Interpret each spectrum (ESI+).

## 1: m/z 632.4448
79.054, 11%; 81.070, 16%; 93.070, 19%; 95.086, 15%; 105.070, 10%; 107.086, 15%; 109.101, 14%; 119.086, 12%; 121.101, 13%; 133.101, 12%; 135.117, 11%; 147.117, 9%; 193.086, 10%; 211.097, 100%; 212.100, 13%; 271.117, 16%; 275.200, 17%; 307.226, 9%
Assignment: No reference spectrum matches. Formula: undetermined. Low-mass fragments fit 147.117 C11H15+, 135.117 C10H15+, 133.101 C10H13+, 121.101 C9H13+, 119.086 C9H11+, 109.101 C8H13+, 107.086 C8H11+, 105.070 C8H9+, 95.086 C7H11+, 93.070 C7H9+, 81.070 C6H9+, 79.054 C6H7+. RT 349 s.

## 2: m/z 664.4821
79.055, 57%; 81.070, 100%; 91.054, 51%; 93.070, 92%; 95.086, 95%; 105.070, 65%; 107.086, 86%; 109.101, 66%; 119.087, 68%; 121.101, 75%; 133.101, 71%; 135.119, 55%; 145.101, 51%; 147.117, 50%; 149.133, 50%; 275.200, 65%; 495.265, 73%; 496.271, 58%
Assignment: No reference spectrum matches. Formula: undetermined. Low-mass fragments fit 149.133 C11H17+, 147.117 C11H15+, 145.101 C11H13+, 133.101 C10H13+, 121.101 C9H13+, 109.101 C8H13+, 107.086 C8H11+, 105.070 C8H9+, 95.086 C7H11+, 93.070 C7H9+, 91.054 C7H7+, 81.070 C6H9+, 79.055 C6H7+. Possible markers: 91.054 (benzyl or tropylium). RT 349 s.

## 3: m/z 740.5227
79.054, 4%; 81.070, 13% (C6H9+); 93.070, 4% (C7H9+); 95.086, 12% (C7H11+); 107.085, 5% (C8H11+); 109.101, 7% (C8H13+); 121.101, 4%; 221.045, 11% (C11H9O5+); 239.056, 4%; 306.230, 4%; 306.246, 4%; 306.279, 100% (C20H36NO+); 307.282, 26%; 308.293, 10%; 337.273, 37% (C21H37O3+); 338.277, 8%; 599.502, 12% (C39H67O4+); 600.507, 6%
Assignment: Ion C41H75NO8P+, likely [M+H]+ of C41H74NO8P; structure open. Likely class: Glycerophospholipids. This scan alone may not settle the call. Confidence 0.93. RT 349 s.

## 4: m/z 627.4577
183.065, 7% (C9H11O4+); 216.139, 16% (C14H18NO+); 234.149, 13% (C14H20NO2+); 244.133, 24% (C15H18NO2+); 262.144, 20% (C15H20NO3+); 266.138, 67% (C14H20NO4+); 267.142, 12%; 272.128, 7% (C16H18NO3+); 280.154, 11% (C15H22NO4+); 284.149, 33% (C14H22NO5+); 290.138, 20% (C16H20NO4+); 308.149, 100% (C16H22NO5+); 309.152, 19%; 326.160, 8% (C16H24NO6+); 364.212, 15%; 396.275, 25% (C22H38NO5+); 456.296, 9% (C24H42NO7+); 568.421, 19% (C32H58NO7+ (C2H5NO lost))
Assignment: Tentative composition C34H63N2O8+. Confidence 0.56. RT 349 s.

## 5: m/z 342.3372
76.076, 100% (C3H10NO+); 81.071, 6% (C6H9+); 89.061, 4%; 95.086, 6% (C7H11+); 109.102, 3%; 324.326, 22% (C21H42NO+ (H2O lost)); 325.334, 6%; 342.337, 23% (precursor)
Assignment: [M+H]+ of C21H43NO2; a weak lead is N-(2-hydroxypropyl)octadecanamide, CCCCCCCCCCCCCCCCCC(=O)NCC(C)O or something close to it. Confidence 0.56. RT 349 s.
Ranked candidates for C21H43NO2 [M+H]+: N-(2-hydroxypropyl)octadecanamide, CCCCCCCCCCCCCCCCCC(=O)NCC(C)O, p=0.56 | not listed, p=0.44

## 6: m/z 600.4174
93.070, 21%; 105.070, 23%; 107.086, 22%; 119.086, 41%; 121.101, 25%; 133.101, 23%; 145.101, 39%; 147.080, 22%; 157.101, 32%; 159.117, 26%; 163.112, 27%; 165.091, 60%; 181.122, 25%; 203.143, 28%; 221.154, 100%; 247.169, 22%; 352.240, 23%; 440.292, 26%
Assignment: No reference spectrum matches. Tentative formulas, best first: C36H59NO4P+ (score 0.24, explains 100%). Low-mass fragments fit 163.112 C11H15O+, 159.117 C12H15+, 157.101 C12H13+, 145.101 C11H13+, 133.101 C10H13+, 121.101 C9H13+, 119.086 C9H11+, 107.086 C8H11+, 105.070 C8H9+, 93.070 C7H9+. RT 350 s.

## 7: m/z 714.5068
79.054, 21% (C6H7+); 81.070, 77% (C6H9+); 83.086, 22% (C6H11+); 89.060, 20%; 93.070, 31% (C7H9+); 95.086, 79% (C7H11+); 107.085, 23% (C8H11+); 109.101, 40% (C8H13+); 121.101, 25% (C9H13+); 123.117, 25% (C9H15+); 133.101, 17% (C10H13+); 135.117, 17% (C10H15+); 370.186, 24%; 573.487, 19% (C37H65O4+); 575.504, 29% (C37H67O4+); 599.503, 100%; 600.507, 49%; 601.512, 16%
Assignment: Tentative composition C39H73NO8P+. Confidence 0.83. RT 350 s.

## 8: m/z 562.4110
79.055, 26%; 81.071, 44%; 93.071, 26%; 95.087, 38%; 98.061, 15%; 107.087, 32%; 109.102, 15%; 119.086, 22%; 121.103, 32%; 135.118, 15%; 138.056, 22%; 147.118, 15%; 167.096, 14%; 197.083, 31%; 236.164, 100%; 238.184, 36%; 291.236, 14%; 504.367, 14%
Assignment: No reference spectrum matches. Formula: undetermined. Low-mass fragments fit 119.086 C9H11+, 98.061 C5H8NO+, 93.071 C7H9+, 79.055 C6H7+. RT 351 s.

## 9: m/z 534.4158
79.054, 32% (C6H7+); 81.070, 33% (C6H9+); 93.070, 62% (C7H9+); 95.086, 32% (C7H11+); 107.086, 50% (C8H11+); 109.101, 23% (C8H13+); 119.086, 19% (C9H11+); 121.101, 64% (C9H13+); 133.101, 25% (C10H13+); 135.117, 79% (C10H15+); 147.117, 18% (C11H15+); 149.133, 52% (C11H17+); 159.117, 16% (C12H15+); 161.132, 14% (C12H17+); 163.148, 16% (C12H19+); 259.205, 18% (C18H27O+); 291.231, 100% (C19H31O2+); 292.235, 21%
Assignment: Tentative composition C32H56NO5+. RT 352 s.

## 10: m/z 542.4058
110.060, 6%; 128.071, 5%; 137.060, 25% (C8H9O2+); 156.066, 18% (C7H10NO3+); 165.055, 25% (C9H9O3+); 183.065, 100% (C9H11O4+); 192.139, 6% (C12H18NO+); 222.113, 30% (C12H16NO3+); 223.116, 8%; 240.123, 55% (C12H18NO4+); 241.127, 14%; 243.087, 11% (C11H15O6+); 258.133, 25% (C12H20NO5+); 264.124, 6% (C14H18NO4+); 370.259, 21% (C20H36NO5+); 371.263, 5%; 482.384, 29% (C28H52NO5+ (C2H4O2 lost)); 483.388, 12%
Assignment: Tentative composition C30H56NO7+. The call may need more than this one scan. Confidence 0.54. RT 352 s.

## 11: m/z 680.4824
81.070, 7% (C6H9+); 95.086, 7% (C7H11+); 121.103, 5%; 327.078, 11% (C18H16O4P+); 371.092, 5%; 383.141, 29% (C22H24O4P+); 384.144, 9%; 439.203, 55% (C26H32O4P+); 440.207, 17%; 495.266, 100% (C30H40O4P+); 496.269, 39%; 551.329, 46% (C34H48O4P+); 552.333, 20%; 607.391, 41% (C38H56O4P+ (C4H11N lost)); 608.395, 22%; 663.454, 26% (C42H64O4P+ (NH3 lost)); 664.458, 15%; 664.641, 5%
Assignment: Likely Tris(2,4-di-tert-butylphenyl)phosphate, CC(C)(C)c1ccc(OP(=O)(Oc2ccc(C(C)(C)C)cc2C(C)(C)C)Oc2ccc(C(C)(C)C)cc2C(C)(C)C)c(C(C)(C)C)c1 (C42H63O4P, [M+NH4]+). Likely class: Organic phosphoric acids and derivatives. Confidence 0.83. RT 353 s.
Ranked candidates for C42H63O4P [M+NH4]+: Tris(2,4-di-tert-butylphenyl)phosphate, CC(C)(C)c1ccc(OP(=O)(Oc2ccc(C(C)(C)C)cc2C(C)(C)C)Oc2ccc(C(C)(C)C)cc2C(C)(C)C)c(C(C)(C)C)c1, p=0.83 | not listed, p=0.17

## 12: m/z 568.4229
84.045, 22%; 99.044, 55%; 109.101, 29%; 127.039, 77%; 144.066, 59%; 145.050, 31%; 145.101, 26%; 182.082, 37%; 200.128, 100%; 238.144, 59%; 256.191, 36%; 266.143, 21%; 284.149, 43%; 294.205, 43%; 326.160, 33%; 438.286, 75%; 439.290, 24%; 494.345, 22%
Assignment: Tentative composition C40H55O2+. What was isolated is the M+1 isotope of that ion. RT 353 s.

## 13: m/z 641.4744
189.128, 8% (C13H17O+); 190.159, 6% (C13H20N+); 207.138, 9% (C13H19O2+); 216.139, 22% (C14H18NO+); 217.122, 7% (C14H17O2+); 234.149, 31% (C14H20NO2+); 235.133, 17% (C14H19O3+); 235.153, 4%; 244.133, 13% (C15H18NO2+); 253.143, 11% (C14H21O4+); 262.144, 20% (C15H20NO3+); 280.154, 100% (C15H22NO4+); 281.137, 13%; 281.159, 12%; 298.164, 59% (C15H24NO5+); 299.168, 11%; 340.176, 5% (C17H26NO6+); 410.290, 8% (C23H40NO5+)
Assignment: Tentative composition C35H65N2O8+. Confidence 0.67. RT 354 s.

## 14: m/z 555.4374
107.049, 4%; 124.112, 3%; 162.128, 4%; 163.112, 9% (C11H15O+); 181.122, 13% (C11H17O2+); 190.123, 16% (C12H16NO+); 208.133, 20% (C12H18NO2+); 209.136, 3%; 218.118, 6% (C13H16NO2+); 236.128, 52% (C13H18NO3+); 237.132, 8%; 254.139, 100% (C13H20NO4+); 255.142, 16%
Assignment: Tentative composition C31H59N2O6+. Confidence 0.57. RT 354 s.

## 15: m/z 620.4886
81.070, 27% (C6H9+); 93.070, 21% (C7H9+); 95.086, 22% (C7H11+); 97.101, 26% (C7H13+); 105.070, 24% (C8H9+); 107.086, 71% (C8H11+); 119.086, 22% (C9H11+); 125.096, 37% (C8H13O+); 133.101, 25% (C10H13+); 145.101, 23% (C11H13+); 147.117, 23% (C11H15+); 159.117, 20% (C12H15+); 203.128, 34% (C10H19O4+); 257.190, 23% (C18H25O+); 275.200, 100% (C18H27O2+); 276.204, 25%; 289.216, 29% (C19H29O2+); 307.226, 24% (C19H31O3+)
Assignment: Tentative composition C37H66NO6+. Confidence 0.56. RT 354 s.

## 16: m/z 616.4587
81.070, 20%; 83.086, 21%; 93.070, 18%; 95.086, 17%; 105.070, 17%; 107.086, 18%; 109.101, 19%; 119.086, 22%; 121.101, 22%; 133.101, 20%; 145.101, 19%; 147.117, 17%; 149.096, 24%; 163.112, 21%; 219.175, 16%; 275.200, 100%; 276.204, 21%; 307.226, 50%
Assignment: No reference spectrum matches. Tentative formulas, best first: C37H62NO6+ (score 0.57, explains 91%). Under C37H62NO6+: peaks explained: 307.226 C19H31O3+, 275.200 C18H27O2+, 219.175 C15H23O+, 163.112 C11H15O+, 149.096 C10H13O+, 147.117 C11H15+, 145.101 C11H13+, 133.101 C10H13+, 121.101 C9H13+, 119.086 C9H11+, 109.101 C8H13+, 107.086 C8H11+, 105.070 C8H9+, 95.086 C7H11+, 93.070 C7H9+, 83.086 C6H11+, 81.070 C6H9+. RT 354 s.

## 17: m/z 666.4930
79.055, 38% (C6H7+); 81.070, 86% (C6H9+); 87.044, 48% (C4H7O2+); 93.070, 51% (C7H9+); 95.086, 52% (C7H11+); 99.081, 35% (C6H11O+); 105.070, 41% (C8H9+); 107.086, 40% (C8H11+); 109.101, 47% (C8H13+); 115.077, 37%; 117.091, 100% (C6H13O2+); 119.086, 43% (C9H11+); 121.103, 42%; 133.101, 39% (C10H13+); 175.134, 43% (C9H19O3+); 280.159, 40%; 447.354, 35%; 497.281, 33%
Assignment: Tentative composition C38H68NO8+. This scan alone may not settle the call. Confidence 0.84. RT 355 s.

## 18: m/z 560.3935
163.112, 3% (C11H15O+); 190.122, 4% (C12H16NO+); 197.081, 6% (C10H13O4+); 198.084, 4%; 199.097, 7% (C10H15O4+); 213.076, 5% (C10H13O5+); 216.100, 4% (C11H15NNaO2+); 236.128, 7% (C13H18NO3+); 241.107, 8% (C12H17O5+); 254.139, 8% (C13H20NO4+); 311.222, 4% (C18H31O4+); 388.246, 7% (C21H35NNaO4+); 389.249, 3%; 448.267, 8% (C23H39NNaO6+); 449.269, 3%; 500.372, 11% (C29H51NNaO4+ (C2H4O2 lost)); 501.376, 4%; 560.393, 100% (precursor)
Assignment: Ion C31H55NNaO6+, likely [M+Na]+ of C31H55NO6; structure open. This scan alone may not settle the call. Confidence 0.77. RT 355 s.

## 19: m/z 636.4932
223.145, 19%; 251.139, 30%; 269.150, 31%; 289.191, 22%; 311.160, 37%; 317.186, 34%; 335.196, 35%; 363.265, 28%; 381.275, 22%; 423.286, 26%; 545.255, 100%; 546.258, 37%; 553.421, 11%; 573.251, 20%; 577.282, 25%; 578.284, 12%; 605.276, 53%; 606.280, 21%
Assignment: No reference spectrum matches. Formula: undetermined. RT 356 s.

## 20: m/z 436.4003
83.086, 5% (C6H11+); 85.101, 81% (C6H13+); 86.105, 12%; 89.060, 100%; 97.102, 5%; 99.118, 15%; 109.102, 4%; 111.118, 7% (C8H15+); 113.134, 5% (C8H17+); 117.092, 20%; 133.086, 43%; 169.197, 4%; 177.115, 9%; 195.123, 33% (C8H19O5+); 227.241, 13%; 285.284, 13%; 419.373, 28% (C24H51O5+ (NH3 lost)); 420.383, 7%
Assignment: [M+NH4]+ of C24H50O5; a weak lead is 2-[2-[2-(2-hexadecoxyethoxy)ethoxy]ethoxy]ethanol, CCCCCCCCCCCCCCCCOCCOCCOCCOCCO or something close to it. Likely class: Organooxygen compounds. Confidence 0.70. RT 357 s.
Ranked candidates for C24H50O5 [M+NH4]+: 2-[2-[2-(2-hexadecoxyethoxy)ethoxy]ethoxy]ethanol, CCCCCCCCCCCCCCCCOCCOCCOCCOCCO, p=0.70 | not listed, p=0.30

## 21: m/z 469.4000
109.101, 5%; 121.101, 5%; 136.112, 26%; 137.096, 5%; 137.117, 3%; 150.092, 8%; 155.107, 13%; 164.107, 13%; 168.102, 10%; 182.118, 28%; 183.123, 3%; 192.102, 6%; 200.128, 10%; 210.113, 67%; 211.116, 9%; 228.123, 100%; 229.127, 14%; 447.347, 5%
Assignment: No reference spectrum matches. Tentative formulas, best first: C27H53N2O4+ (score 0.58, explains 77%). The first would be C27H52N2O4 as [M+H]+. Under C27H53N2O4+: fragment formulas: 228.123 C11H18NO4+, 210.113 C11H16NO3+, 200.128 C10H18NO3+, 192.102 C11H14NO2+, 182.118 C10H16NO2+, 168.102 C9H14NO2+, 164.107 C10H14NO+, 155.107 C9H15O2+, 150.092 C9H12NO+, 137.096 C9H13O+, 136.112 C9H14N+, 121.101 C9H13+, 109.101 C8H13+. RT 358 s.

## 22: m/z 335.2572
79.054, 28% (C6H7+); 81.070, 75% (C6H9+); 83.086, 14% (C6H11+); 91.055, 11% (C7H7+); 93.070, 38% (C7H9+); 95.086, 84% (C7H11+); 105.071, 12% (C8H9+); 107.085, 31% (C8H11+); 109.101, 40% (C8H13+); 119.087, 13%; 121.101, 31% (C9H13+); 123.118, 15%; 131.087, 12%; 133.103, 13%; 135.117, 22% (C10H15+); 149.135, 15%; 261.225, 13%; 335.258, 100% (precursor)
Assignment: Tentatively the lipid MG 18:3 (C21H36O4, [M+H-H2O]+). Confidence 0.68. RT 359 s.

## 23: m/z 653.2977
95.086, 12% (C7H11+); 274.148, 11%; 292.154, 13% (C16H22NO4+); 311.294, 89%; 315.097, 31% (C16H15N2O5+); 375.119, 56% (C18H19N2O7+); 376.124, 14%; 465.228, 24%; 503.245, 34%; 504.258, 12%; 535.271, 48%; 536.274, 19%; 579.261, 100% (C34H35N4O5+ (C3H6O2 lost)); 580.264, 45%; 594.281, 16%; 621.272, 28% (C36H37N4O6+ (CH4O lost)); 622.278, 15% (C36H38N4O6+•); 653.298, 96% (precursor)
Assignment: Tentative composition C37H41N4O7+. Confidence 0.73. RT 360 s.
Ranked candidates for C37H40N4O7 [M+H]+: C=Cc1c2[nH]c(c1C)C=C1N=C(C(=C(O)C(=O)OC)C3=NC(=CC4=NC(=C2)C(C)=C4CC)C(C)=C3C(=O)OC)C(CCC(=O)OC)C1C, p=0.19 | C=CC1=C(C)C2=NC1=CC1=NC(=C(CC)C1=CO)C=C1N=C(C(CC(=O)OC)=C3NC(=C2)C(C)C3CCC(=O)OC)C(C(=O)OC)=C1C, p=0.04 | C=Cc1c(C)c2cc3nc(c4c5nc(cc6[nH]c(cc1[nH]2)c(C)c6CC)C(C)=C5C(=O)OC4(OC)C(=O)OC)C(CCC(=O)OC)C3C, p=0.04 | not listed, p=0.73

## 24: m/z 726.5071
79.054, 20% (C6H7+); 81.070, 49% (C6H9+); 83.086, 11% (C6H11+); 91.054, 11% (C7H7+); 93.070, 30% (C7H9+); 95.086, 48% (C7H11+); 105.070, 9% (C8H9+); 107.086, 20% (C8H11+); 109.101, 24% (C8H13+); 119.086, 10% (C9H11+); 121.101, 21% (C9H13+); 123.117, 12% (C9H15+); 133.101, 11% (C10H13+); 135.117, 15% (C10H15+); 169.026, 15% (C4H10O5P+); 597.488, 100%; 598.492, 55%; 599.503, 66% (C39H67O4+)
Assignment: [M+NH4]+ of C40H69O8P; a weak lead is CCC=CCC=CCC=CCCCCCCCC(=O)OC(COC(=O)CCCCCCCC=CCC=CCCCCC)COP(=O)(O)OC or something close to it. Confidence 0.65. RT 360 s.
Ranked candidates for C40H69O8P [M+NH4]+: CCC=CCC=CCC=CCCCCCCCC(=O)OC(COC(=O)CCCCCCCC=CCC=CCCCCC)COP(=O)(O)OC, p=0.65 | CCC=CCC=CCC=CCCCCCCCCCC(=O)OC(COC(=O)CCCCCCCC=CCC=CCCC)COP(=O)(O)OC, p=0.04 | not listed, p=0.31

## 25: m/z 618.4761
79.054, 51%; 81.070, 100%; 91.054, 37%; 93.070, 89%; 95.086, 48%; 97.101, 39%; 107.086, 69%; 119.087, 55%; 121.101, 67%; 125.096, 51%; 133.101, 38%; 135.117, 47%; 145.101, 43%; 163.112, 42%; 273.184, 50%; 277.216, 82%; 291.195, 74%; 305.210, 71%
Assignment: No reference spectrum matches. Tentative formulas, best first: C34H68NO6S+ (score 0.31, explains 95%). Low-mass fragments fit 163.112 C11H15O+, 145.101 C11H13+, 135.117 C10H15+, 133.101 C10H13+, 125.096 C8H13O+, 121.101 C9H13+, 107.086 C8H11+, 97.101 C7H13+, 95.086 C7H11+, 93.070 C7H9+, 91.054 C7H7+, 81.070 C6H9+, 79.054 C6H7+. Possible markers: 91.054 (benzyl or tropylium). RT 360 s.

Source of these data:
Species: Zea mays with Bacillus subtilis
Mass spectrometer: Q-Exactive
Preparation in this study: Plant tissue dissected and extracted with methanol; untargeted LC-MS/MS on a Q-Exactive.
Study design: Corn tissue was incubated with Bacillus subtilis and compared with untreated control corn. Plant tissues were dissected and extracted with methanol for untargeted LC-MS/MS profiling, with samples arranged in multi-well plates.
Extract: methanol
Treatment: Bacillus subtilis inoculation
Material: corn plant tissue
Data set: Corn-Bacillus Interaction V
MassIVE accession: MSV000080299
